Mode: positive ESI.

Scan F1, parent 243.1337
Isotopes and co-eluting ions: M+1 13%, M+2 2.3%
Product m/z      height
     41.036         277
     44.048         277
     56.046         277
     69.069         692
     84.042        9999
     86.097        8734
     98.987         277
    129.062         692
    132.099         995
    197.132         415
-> Tentative composition C11H19N2O4+. A better scan would help confirm this. Elutes at 3.7 min.

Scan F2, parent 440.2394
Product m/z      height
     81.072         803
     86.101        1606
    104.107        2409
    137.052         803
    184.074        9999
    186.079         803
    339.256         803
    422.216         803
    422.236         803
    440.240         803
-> Tentatively the lipid PC 11:0 (C19H38NO8P, [M+H]+). A better scan would help confirm this. Estimated probability 0.89. Elutes at 3.6 min.
Assigned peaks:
  104.107 = C5H14NO+
  440.240 = precursor

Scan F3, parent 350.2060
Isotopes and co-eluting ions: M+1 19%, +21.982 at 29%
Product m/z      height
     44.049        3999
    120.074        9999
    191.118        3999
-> Composition C18H28N3O4+; not identified further. A better scan would help confirm this. Some main peaks are unassigned, so the spectrum may be mixed. Elutes at 3.7 min.

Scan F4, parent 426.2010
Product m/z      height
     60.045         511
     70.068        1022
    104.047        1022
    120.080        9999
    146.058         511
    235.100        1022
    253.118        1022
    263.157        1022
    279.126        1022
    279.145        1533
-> Tentative composition C21H29N3NaO5+. This ion alone may not settle the call. Estimated probability 0.78. The spectrum may be mixed. Elutes at 3.6 min.
Assigned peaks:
  60.045 = C2H6NO+
  104.047 = C5H7NNa+
  120.080 = C8H10N+
  146.058 = C7H9NNaO+
  263.157 = C11H23N2O5+
  279.145 = C16H20N2NaO+

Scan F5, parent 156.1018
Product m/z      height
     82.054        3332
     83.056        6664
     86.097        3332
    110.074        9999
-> Tentative composition C8H14NO2+. Some main peaks are unassigned, so the spectrum may be mixed. The spectrum may be mixed. Elutes at 3.6 min.

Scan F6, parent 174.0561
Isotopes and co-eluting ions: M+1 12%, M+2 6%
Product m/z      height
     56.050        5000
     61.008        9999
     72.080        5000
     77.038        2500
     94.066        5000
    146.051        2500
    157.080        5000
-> By mass alone: 94.066 C6H8N+, 72.080 C4H10N+. No formula scored well. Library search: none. Elutes at 3.7 min.

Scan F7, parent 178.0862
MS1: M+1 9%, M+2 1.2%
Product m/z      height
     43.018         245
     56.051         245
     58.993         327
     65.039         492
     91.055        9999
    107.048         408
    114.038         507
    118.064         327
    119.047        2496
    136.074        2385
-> Composition C10H12NO2+; not identified further. A better scan would help confirm this. Estimated probability 0.97. Elutes at 3.7 min.
Assigned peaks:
  65.039 = C5H5+
  91.055 = C7H7+ loss of C3H5NO2
  107.048 = C7H7O+ loss of C3H5NO

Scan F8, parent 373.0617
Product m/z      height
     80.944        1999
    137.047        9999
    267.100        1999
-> Composition C16H18KN2O4S+; not identified further. This ion alone may not settle the call. Estimated probability 0.94. The spectrum may be mixed. Elutes at 3.6 min.
Assigned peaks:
  137.047 = C5H10KN2+

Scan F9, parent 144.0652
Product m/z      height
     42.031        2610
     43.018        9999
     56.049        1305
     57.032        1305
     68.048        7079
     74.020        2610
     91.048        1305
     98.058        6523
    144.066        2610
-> Tentative composition C6H10NO3+. Elutes at 3.7 min.

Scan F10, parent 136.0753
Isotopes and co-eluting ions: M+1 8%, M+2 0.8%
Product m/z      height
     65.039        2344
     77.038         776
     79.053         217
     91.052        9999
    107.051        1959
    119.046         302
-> Composition C8H10NO+; not identified further. A better scan would help confirm this. Some main peaks are unassigned, so the spectrum may be mixed. Elutes at 3.7 min.

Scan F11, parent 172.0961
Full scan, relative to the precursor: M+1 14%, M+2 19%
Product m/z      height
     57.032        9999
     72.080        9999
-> Composition C8H14NO3+; not identified further. This ion alone may not settle the call. Estimated probability 0.98. Elutes at 3.7 min.
Assigned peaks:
  57.032 = C3H5O+
  72.080 = C4H10N+

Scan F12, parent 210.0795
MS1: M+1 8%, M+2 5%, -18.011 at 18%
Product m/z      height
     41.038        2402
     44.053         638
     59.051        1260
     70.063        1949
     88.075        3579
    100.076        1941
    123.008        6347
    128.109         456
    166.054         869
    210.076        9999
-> By mass alone: 88.075 C4H10NO+, 41.038 C3H5+. No formula scored well. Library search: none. Elutes at 3.7 min.

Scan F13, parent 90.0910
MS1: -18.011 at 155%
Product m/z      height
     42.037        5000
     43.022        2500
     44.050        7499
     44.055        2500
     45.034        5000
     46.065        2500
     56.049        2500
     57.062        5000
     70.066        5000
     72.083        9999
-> Tentative composition C4H12NO+. Elutes at 3.6 min.

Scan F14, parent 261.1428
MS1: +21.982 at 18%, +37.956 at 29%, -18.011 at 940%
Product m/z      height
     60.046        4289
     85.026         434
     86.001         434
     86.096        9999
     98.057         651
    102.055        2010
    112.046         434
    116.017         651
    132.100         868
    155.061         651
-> Ion C11H21N2O5+, likely [M+H]+ of C11H20N2O5; structure open. Likely class: Carboxylic acids and derivatives. Estimated probability 0.76. Elutes at 3.8 min.
Assigned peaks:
  86.096 = C5H12N+
  102.055 = C4H8NO2+
  132.100 = C6H14NO2+

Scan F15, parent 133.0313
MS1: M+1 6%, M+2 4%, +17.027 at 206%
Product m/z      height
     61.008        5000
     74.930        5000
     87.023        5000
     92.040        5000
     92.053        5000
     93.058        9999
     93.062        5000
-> Composition C5H9O2S+; not identified further. This ion alone may not settle the call. Some main peaks are unassigned, so the spectrum may be mixed. Elutes at 3.7 min.

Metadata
Organism or sample type: Homo sapiens
Mass spectrometer: ABI Sciex 6600 TripleTOF
Material: Cultured cells
Strain: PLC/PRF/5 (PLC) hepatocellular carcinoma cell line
Genotype: wild type
Sample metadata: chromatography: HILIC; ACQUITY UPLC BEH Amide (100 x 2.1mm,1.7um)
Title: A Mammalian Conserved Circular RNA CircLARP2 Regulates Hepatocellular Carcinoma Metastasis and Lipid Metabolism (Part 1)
